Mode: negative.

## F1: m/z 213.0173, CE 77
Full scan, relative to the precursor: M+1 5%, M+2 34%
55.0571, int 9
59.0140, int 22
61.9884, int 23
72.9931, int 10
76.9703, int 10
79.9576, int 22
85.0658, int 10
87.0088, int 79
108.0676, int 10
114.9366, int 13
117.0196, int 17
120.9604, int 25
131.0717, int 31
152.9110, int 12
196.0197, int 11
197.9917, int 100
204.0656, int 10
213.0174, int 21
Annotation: Best ion formula, uncertain: C6H10ClO6-. Retention 186 s.

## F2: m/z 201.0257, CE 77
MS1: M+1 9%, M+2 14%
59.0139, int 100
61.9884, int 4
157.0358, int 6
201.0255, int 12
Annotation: Candidate ion formulas, none certain: C5H13O4S2- (score 0.24, explains 54%). Retention 187 s.

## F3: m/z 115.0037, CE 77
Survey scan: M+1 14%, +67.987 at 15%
41.0033, int 20 [C2HO- (loss of C2H2O3)]
42.0067, int 19
43.0100, int 17
43.0189, int 13 [C2H3O- (loss of C2O3)]
44.9982, int 8 [CHO2- (loss of C3H2O2)]
71.0139, int 100 [C3H3O2- (loss of CO2)]
86.9999, int 7
87.0088, int 5 [C3H3O3- (loss of CO)]
115.0038, int 46 [C4H3O4- (precursor)]
Annotation: [M-H]- of C4H4O4; best candidate, uncertain: Fumaric acid, O=C(O)C=CC(=O)O. (p = 0.64). Retention 187 s.
Ranked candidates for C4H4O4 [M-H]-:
  64% Fumaric acid, O=C(O)C=CC(=O)O
  3% 2-formyl-3-hydroxyprop-2-enoic acid, O=CC(=CO)C(=O)O
  3% O=CC=C(O)C(=O)O (in silico)
  30% other

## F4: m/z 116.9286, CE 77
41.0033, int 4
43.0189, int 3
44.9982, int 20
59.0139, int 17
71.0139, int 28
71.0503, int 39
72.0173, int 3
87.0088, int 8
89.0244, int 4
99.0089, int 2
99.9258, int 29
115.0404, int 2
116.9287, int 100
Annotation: No annotation. The spectrum may be mixed. Retention 188 s.

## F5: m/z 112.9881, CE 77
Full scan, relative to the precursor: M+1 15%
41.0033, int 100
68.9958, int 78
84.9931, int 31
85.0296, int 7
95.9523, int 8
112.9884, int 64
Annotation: Mass differences fit CO to 84.9931. Small ions: 41.0033 C2HO-. Retention 188 s.

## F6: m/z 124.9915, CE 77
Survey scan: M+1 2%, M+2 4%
61.9884, int 5
79.9574, int 52
81.9532, int 4
94.9809, int 21 [CH3O3S- (loss of CH2O)]
106.9809, int 5 [C2H3O3S- (loss of H2O)]
124.9915, int 100 [C2H5O4S- (precursor)]
Annotation: [M-H]- of C2H6O4S, probably Isethionic acid, O=S(=O)(O)CCO. Class: Organic sulfonic acids and derivatives. (p = 0.89). Retention 189 s.
Ranked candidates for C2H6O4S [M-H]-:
  89% Isethionic acid, O=S(=O)(O)CCO
  11% other

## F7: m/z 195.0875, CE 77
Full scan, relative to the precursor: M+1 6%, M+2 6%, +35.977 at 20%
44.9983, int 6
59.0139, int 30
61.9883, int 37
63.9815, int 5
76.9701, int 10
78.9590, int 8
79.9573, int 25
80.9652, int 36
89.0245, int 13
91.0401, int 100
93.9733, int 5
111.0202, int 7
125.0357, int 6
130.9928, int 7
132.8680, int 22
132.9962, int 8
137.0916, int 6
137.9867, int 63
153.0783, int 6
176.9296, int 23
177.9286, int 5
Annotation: Best ion formula, uncertain: C7H15O6-. Much of the strong signal is not assigned to this ion. Retention 189 s.

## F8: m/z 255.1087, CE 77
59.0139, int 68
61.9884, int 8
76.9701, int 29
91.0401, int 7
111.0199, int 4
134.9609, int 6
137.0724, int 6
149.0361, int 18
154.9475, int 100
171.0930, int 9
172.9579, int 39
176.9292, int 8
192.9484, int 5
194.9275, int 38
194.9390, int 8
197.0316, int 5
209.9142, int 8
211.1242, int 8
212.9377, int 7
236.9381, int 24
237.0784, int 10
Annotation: Best ion formula, uncertain: C9H19O8-. A better scan would help confirm this. The spectrum may be mixed. Retention 189 s.

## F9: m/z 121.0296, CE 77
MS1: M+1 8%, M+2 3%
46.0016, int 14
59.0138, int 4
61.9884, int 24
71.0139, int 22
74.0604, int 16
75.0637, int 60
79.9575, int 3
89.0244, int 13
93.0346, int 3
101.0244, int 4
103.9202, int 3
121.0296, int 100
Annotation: Best ion formula, uncertain: C7H5O2-. Retention 190 s.

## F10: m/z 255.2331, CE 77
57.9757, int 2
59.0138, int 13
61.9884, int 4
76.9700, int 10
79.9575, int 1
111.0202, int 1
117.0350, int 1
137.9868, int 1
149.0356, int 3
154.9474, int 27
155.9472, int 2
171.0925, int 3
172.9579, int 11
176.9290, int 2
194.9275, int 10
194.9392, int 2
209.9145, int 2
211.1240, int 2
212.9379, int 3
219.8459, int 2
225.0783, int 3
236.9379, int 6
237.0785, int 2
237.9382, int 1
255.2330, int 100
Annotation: Best ion formula, uncertain: C16H31O2-. The spectrum may be mixed. Retention 191 s.

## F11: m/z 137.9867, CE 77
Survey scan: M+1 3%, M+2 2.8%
79.9574, int 100
80.9652, int 60 [HO3S- (loss of C2H3NO)]
93.9730, int 17
111.9375, int 12
119.9762, int 7 [C2H2NO3S- (loss of H2O)]
120.9840, int 5
125.9629, int 7
137.9867, int 61 [C2H4NO4S- (precursor)]
Annotation: [M-H]- of C2H5NO4S; best candidate, uncertain: 2-nitrosoethanesulfonic acid, O=NCCS(=O)(=O)O. Class: Organic sulfonic acids and derivatives. (p = 0.52). Retention 191 s.
Ranked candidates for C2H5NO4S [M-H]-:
  52% 2-nitrosoethanesulfonic acid, O=NCCS(=O)(=O)O
  48% other

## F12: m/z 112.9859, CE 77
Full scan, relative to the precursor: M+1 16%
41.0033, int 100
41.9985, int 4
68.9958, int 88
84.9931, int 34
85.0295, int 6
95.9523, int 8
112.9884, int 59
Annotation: Mass differences fit CO2 to 68.9958. Small ions: 41.0033 C2HO-. Retention 191 s.

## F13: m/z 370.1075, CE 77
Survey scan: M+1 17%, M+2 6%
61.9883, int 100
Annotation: Best ion formula, uncertain: C15H20N3O6S-. A better scan would help confirm this. (p = 0.76). Retention 191 s.

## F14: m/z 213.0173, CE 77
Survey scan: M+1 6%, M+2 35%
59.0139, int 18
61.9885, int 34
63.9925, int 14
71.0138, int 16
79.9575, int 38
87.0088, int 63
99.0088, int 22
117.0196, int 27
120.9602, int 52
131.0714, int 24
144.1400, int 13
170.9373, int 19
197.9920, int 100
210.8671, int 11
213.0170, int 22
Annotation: Best ion formula, uncertain: C6H10ClO6-. Retention 191 s.

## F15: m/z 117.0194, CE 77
41.0033, int 10 [C2HO- (loss of C2H4O3)]
43.0189, int 9 [C2H3O- (loss of C2H2O3)]
44.9982, int 45 [CHO2- (loss of C3H4O2)]
59.0139, int 50 [C2H3O2- (loss of C2H2O2)]
71.0139, int 77 [C3H3O2- (loss of CH2O2)]
71.0503, int 98
72.0173, int 9
72.9932, int 5 [C2HO3- (loss of C2H4O)]
73.0206, int 5
75.0088, int 4 [C2H3O3- (loss of C2H2O)]
87.0088, int 26 [C3H3O3- (loss of CH2O)]
89.0245, int 12 [C3H5O3- (loss of CO)]
99.0088, int 6 [C4H3O3- (loss of H2O)]
99.9258, int 100
117.0194, int 20 [C4H5O4- (precursor)]
Annotation: Composition C4H5O4-; not identified further. (p = 0.99) The spectrum may be mixed. Retention 191 s.

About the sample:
Organism or sample type: Mus musculus
Acquired on: Thermo orbitrap exploris 240
Study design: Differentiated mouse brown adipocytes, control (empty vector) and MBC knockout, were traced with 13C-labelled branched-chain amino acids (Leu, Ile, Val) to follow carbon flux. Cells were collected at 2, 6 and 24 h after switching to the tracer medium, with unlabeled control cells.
Material: differentiated brown adipocytes
Time: 24 h
Treatment: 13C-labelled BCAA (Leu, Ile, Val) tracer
Genotype: control (empty vector)
Run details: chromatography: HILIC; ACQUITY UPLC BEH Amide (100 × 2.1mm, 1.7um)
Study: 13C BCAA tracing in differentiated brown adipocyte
